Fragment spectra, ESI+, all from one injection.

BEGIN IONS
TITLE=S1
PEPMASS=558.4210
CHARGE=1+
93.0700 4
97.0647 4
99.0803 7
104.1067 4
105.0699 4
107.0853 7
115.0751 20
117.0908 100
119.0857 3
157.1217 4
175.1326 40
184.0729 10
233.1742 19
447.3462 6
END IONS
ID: Tentatively PPG (9), CC(O)COC(C)COC(C)COC(C)COC(C)COC(C)COC(C)COC(C)COC(C)CO (C27H56O10, [M+NH4]+). Likely class: Organooxygen compounds. Estimated probability 0.64. tR 8.5 min.
Annotated peaks: m/z 99.0803 C6H11O+; m/z 107.0853 C8H11+; m/z 115.0751 C6H11O2+; m/z 117.0908 C6H13O2+; m/z 175.1326 C9H19O3+; m/z 184.0729 C9H12O4+•; m/z 233.1742 C12H25O4+
Ranked candidates for C27H56O10 [M+NH4]+: PPG (9), CC(O)COC(C)COC(C)COC(C)COC(C)COC(C)COC(C)COC(C)COC(C)CO, p=64%; not listed, p=36%

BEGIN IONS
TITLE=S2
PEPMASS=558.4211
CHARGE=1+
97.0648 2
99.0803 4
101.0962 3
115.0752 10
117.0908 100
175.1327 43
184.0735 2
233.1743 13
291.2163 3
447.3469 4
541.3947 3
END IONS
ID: Tentatively PPG (9), CC(O)COC(C)COC(C)COC(C)COC(C)COC(C)COC(C)COC(C)COC(C)CO (C27H56O10, [M+NH4]+). Likely class: Organooxygen compounds. Estimated probability 0.67. tR 8.4 min.
Annotated peaks: m/z 99.0803 C6H11O+; m/z 115.0752 C6H11O2+; m/z 117.0908 C6H13O2+; m/z 175.1327 C9H19O3+; m/z 233.1743 C12H25O4+
Ranked candidates for C27H56O10 [M+NH4]+: PPG (9), CC(O)COC(C)COC(C)COC(C)COC(C)COC(C)COC(C)COC(C)COC(C)CO, p=67%; not listed, p=33%

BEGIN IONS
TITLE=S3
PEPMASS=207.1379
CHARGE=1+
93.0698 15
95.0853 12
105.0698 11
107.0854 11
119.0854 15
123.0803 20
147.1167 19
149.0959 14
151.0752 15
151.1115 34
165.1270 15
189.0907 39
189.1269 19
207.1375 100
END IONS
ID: Ion formula C13H19O2+; adduct and structure open. Estimated probability 1.00. tR 8.4 min.
Annotated peaks: m/z 93.0698 C7H9+ (loss of C6H10O2); m/z 95.0853 C7H11+ (loss of C6H8O2); m/z 105.0698 C8H9+ (loss of C5H10O2); m/z 107.0854 C8H11+ (loss of C5H8O2); m/z 119.0854 C9H11+ (loss of C4H8O2); m/z 123.0803 C8H11O+ (loss of C5H8O); m/z 147.1167 C11H15+ (loss of C2H4O2); m/z 149.0959 C10H13O+ (loss of C3H6O); m/z 151.0752 C9H11O2+ (loss of C4H8); m/z 151.1115 C10H15O+ (loss of C3H4O); m/z 165.1270 C11H17O+ (loss of C2H2O); m/z 189.1269 C13H17O+ (loss of H2O); m/z 207.1375 C13H19O2+ (precursor)

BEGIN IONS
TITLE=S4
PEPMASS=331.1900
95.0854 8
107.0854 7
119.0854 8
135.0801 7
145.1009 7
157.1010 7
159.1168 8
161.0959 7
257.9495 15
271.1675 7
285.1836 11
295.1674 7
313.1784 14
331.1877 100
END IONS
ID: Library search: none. No confident formula. Precursor loses H2O to 313.1784, CH2O2 to 285.1836. Fragments with one fitting formula: 159.1168 C12H15+, 157.1010 C12H13+, 135.0801 C9H11O+, 119.0854 C9H11+, 107.0854 C8H11+, 95.0854 C7H11+. tR 8.6 min.

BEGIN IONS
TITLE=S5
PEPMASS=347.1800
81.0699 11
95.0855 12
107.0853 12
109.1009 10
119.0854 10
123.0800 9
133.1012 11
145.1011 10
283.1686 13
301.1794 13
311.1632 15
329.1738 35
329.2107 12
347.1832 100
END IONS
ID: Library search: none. No confident formula. Fragments with one fitting formula: 123.0800 C8H11O+, 119.0854 C9H11+, 109.1009 C8H13+, 107.0853 C8H11+, 95.0855 C7H11+, 81.0699 C6H9+. tR 8.5 min.

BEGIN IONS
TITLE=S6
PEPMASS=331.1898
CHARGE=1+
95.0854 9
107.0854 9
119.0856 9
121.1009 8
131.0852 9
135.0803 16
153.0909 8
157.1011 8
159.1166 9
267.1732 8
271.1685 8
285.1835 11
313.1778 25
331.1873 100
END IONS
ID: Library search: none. No confident formula. Precursor loses CH2O2 to 285.1835, C2H4O2 to 271.1685, CH2O2 + H2O to 267.1732. Fragments with one fitting formula: 159.1166 C12H15+, 157.1011 C12H13+, 153.0909 C9H13O2+, 135.0803 C9H11O+, 131.0852 C10H11+, 119.0856 C9H11+, 107.0854 C8H11+, 95.0854 C7H11+. tR 8.7 min.

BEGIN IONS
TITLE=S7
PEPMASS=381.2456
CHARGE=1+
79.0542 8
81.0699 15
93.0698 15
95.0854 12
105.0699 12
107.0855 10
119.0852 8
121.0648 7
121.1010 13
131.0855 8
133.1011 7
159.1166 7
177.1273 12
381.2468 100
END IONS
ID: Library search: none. Ranked ion formulas (unconfirmed): C22H37O3S+ (100% of fragment height). Assuming C22H37O3S+: assigned ions: 177.1273 C12H17O+, 159.1166 C12H15+, 131.0855 C10H11+, 121.0648 C8H9O+, 119.0852 C9H11+, 107.0855 C8H11+, 105.0699 C8H9+, 95.0854 C7H11+, 93.0698 C7H9+, 81.0699 C6H9+, 79.0542 C6H7+. tR 8.3 min.

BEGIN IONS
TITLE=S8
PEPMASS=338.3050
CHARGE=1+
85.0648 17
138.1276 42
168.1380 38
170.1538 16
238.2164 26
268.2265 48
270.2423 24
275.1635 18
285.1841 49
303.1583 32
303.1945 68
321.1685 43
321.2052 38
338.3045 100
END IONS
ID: Ion formula C21H40NO2+; adduct and structure open. This scan alone may not settle the call. Estimated probability 0.96. tR 8.3 min.
Annotated peaks: m/z 85.0648 C5H9O+; m/z 138.1276 C9H16N+; m/z 168.1380 C10H18NO+ (loss of C11H22O); m/z 170.1538 C10H20NO+ (loss of C11H20O); m/z 238.2164 C15H28NO+ (loss of C6H12O); m/z 268.2265 C16H30NO2+ (loss of C5H10); m/z 270.2423 C16H32NO2+ (loss of C5H8); m/z 338.3045 C21H40NO2+ (precursor)
